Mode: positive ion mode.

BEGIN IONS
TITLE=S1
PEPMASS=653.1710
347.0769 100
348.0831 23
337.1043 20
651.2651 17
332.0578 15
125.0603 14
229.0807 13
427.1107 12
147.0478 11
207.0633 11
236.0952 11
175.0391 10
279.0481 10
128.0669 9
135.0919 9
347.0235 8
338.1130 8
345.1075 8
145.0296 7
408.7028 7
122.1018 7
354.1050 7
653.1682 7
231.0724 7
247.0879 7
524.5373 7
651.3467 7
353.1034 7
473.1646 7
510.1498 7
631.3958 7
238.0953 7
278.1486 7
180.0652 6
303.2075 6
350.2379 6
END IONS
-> Best ion formula, uncertain: C29H33O17+. Confidence 0.67. Observed at 3.0 min.
Peaks: 125.0603 C7H9O2+; 145.0296 C9H5O2+; 175.0391 C10H7O3+; 207.0633 C11H11O4+; 231.0724 C6H15O9+; 279.0481 C13H11O7+; 337.1043 C20H17O5+; 347.0235 C12H11O12+; 347.0769 C17H15O8+; 353.1034 C20H17O6+; 427.1107 C15H23O14+; 473.1646 C21H29O12+; 653.1682 C29H33O17+ precursor
Structure candidates for C29H32O17 [M+H]+, most likely first: COc1cc(-c2oc3c(OC)c(O)cc(O)c3c(=O)c2OC2OC(COC(=O)CC(C)(O)CC(=O)O)C(O)C(O)C2O)ccc1O (15%); other (85%)

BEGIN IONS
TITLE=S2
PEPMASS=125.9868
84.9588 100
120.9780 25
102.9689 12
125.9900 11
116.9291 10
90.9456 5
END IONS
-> Likely inorganic or metal-containing ion. Confidence 0.80. Observed at 3.3 min.

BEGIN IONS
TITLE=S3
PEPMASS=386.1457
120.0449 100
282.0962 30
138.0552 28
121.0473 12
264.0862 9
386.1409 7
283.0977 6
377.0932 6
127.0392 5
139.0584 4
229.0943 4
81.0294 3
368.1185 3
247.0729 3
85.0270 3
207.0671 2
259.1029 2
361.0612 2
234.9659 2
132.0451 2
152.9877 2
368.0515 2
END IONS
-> Ion C17H24NO9+, likely [M+H]+ of C17H23NO9; structure open. Confidence 0.84. Observed at 2.7 min.
Peaks: 120.0449 C7H6NO+; 127.0392 C6H7O3+; 138.0552 C7H8NO2+; 264.0862 C13H14NO5+; 282.0962 C13H16NO6+; 386.1409 C17H24NO9+ precursor

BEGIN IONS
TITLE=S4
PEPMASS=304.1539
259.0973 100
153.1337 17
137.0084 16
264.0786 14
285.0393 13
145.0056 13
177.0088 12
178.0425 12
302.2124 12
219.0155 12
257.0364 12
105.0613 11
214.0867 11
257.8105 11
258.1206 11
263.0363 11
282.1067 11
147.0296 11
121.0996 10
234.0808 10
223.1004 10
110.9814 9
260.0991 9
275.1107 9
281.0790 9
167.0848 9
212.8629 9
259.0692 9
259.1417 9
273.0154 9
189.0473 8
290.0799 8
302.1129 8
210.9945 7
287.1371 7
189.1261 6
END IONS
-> Best ion formula, uncertain: C17H22NO4+. Some main peaks are unassigned, so the spectrum may be mixed. Observed at 3.1 min.

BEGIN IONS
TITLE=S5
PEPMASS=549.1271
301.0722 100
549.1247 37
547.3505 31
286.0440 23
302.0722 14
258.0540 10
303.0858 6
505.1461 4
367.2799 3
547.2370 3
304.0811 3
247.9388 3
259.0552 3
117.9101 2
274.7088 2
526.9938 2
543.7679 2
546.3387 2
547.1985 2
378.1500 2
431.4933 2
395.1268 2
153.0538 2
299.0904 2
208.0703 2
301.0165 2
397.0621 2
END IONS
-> Ion C25H25O14+, likely [M+H]+ of C25H24O14; structure open. A better scan would help confirm this. Confidence 0.71. Observed at 3.3 min.
Peaks: 301.0722 C16H13O6+; 303.0858 C16H15O6+; 549.1247 C25H25O14+ precursor
Structure candidates, most likely first: COc1c(OC2OC(COC(=O)CC(=O)O)C(O)C(O)C2O)cc2occ(-c3ccc(O)cc3)c(=O)c2c1O as [M+H]+ (13%); COc1c(OC2OC(COC(=O)CC(=O)O)C(O)C(O)C2O)cc2oc(-c3ccc(O)cc3)cc(=O)c2c1O as [M+H]+ (10%); COc1cc(-c2[o+]c3cc(O)cc(O)c3cc2OC2OC(CO)C(O)C(OC(=O)CC(=O)O)C2O)ccc1O as [M]+ (8%); Chrysoeriol 7-O-(6''-malonyl-glucoside), COc1cc(-c2cc(=O)c3c(O)cc(OC4OC(COC(=O)CC(=O)O)C(O)C(O)C4O)cc3o2)ccc1O as [M+H]+ (5%); other (64%)

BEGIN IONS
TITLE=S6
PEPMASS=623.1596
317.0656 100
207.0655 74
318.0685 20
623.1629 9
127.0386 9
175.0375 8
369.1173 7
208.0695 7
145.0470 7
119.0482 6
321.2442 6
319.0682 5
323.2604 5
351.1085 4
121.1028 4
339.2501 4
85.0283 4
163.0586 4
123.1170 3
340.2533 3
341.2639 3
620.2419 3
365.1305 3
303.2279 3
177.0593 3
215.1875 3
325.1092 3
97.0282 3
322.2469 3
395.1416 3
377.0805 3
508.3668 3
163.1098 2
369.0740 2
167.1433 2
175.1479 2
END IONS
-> Tentatively COc1cc(-c2oc3cc(O)cc(O)c3c(=O)c2OC2OC(COC(=O)CC(C)(O)CC(=O)O)C(O)C(O)C2O)ccc1O or a related isomer (C28H30O16, [M+H]+). Confidence 0.52. Observed at 3.0 min.
Peaks: 119.0482 C8H7O+; 127.0386 C6H7O3+; 175.0375 C10H7O3+; 207.0655 C11H11O4+; 317.0656 C16H13O7+; 351.1085 C17H19O8+; 369.1173 C17H21O9+; 623.1629 C28H31O16+ precursor
Structure candidates for C28H30O16 [M+H]+, most likely first: COc1cc(-c2oc3cc(O)cc(O)c3c(=O)c2OC2OC(COC(=O)CC(C)(O)CC(=O)O)C(O)C(O)C2O)ccc1O (23%); other (77%)

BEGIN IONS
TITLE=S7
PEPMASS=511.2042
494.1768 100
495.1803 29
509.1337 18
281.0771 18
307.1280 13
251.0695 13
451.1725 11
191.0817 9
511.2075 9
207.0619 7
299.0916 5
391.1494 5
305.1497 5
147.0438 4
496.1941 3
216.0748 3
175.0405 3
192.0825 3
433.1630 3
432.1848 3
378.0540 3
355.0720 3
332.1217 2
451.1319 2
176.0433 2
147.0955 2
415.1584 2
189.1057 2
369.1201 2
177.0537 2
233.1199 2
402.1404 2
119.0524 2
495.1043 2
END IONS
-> Precursor loses NH3 to 494.1768. Tentative formulas, best first: C22H31N4O10+, score 0.42; C27H31N2O8+, score 0.08. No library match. Observed at 3.1 min.

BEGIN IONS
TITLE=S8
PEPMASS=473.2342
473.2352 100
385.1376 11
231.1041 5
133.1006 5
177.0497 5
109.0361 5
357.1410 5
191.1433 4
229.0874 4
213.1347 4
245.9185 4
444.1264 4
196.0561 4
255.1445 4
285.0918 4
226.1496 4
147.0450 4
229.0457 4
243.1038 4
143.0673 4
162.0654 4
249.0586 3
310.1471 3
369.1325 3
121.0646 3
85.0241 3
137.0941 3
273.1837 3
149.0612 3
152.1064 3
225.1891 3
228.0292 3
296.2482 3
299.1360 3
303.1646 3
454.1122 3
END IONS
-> Best ion formula, uncertain: C21H38NaO10+. Another ion of the same compound would help confirm this. Observed at 3.3 min.

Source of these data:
Source: Citrus sinensis
Mass spectrometer: maXis 4G
Preparation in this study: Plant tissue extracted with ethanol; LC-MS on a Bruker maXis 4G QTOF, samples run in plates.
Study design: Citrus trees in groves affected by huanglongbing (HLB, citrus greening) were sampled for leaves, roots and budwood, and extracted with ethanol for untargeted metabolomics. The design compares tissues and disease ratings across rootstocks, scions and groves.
Sample metadata: hlb disease rating: 2; material: Leaf; genotype: rootstock: Sour Orange; strain: Parson Brown; health: Survivor
Dataset: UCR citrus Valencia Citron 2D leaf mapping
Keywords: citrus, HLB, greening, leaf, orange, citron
